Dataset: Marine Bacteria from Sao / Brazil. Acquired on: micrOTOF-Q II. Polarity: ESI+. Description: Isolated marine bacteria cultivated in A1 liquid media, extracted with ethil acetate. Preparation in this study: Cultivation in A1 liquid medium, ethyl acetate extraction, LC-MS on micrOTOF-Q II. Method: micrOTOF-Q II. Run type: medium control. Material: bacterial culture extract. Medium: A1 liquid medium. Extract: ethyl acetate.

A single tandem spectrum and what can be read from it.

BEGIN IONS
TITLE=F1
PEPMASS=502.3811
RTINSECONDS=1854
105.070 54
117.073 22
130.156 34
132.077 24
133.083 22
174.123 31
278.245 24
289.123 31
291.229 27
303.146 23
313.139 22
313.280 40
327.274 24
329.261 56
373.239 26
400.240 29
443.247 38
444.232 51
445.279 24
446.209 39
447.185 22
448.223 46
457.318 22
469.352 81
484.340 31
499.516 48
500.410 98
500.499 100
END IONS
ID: Precursor loses C2H7N to 457.318. Low-mass fragments fit 105.070 C8H9+. No formula scored well. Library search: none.
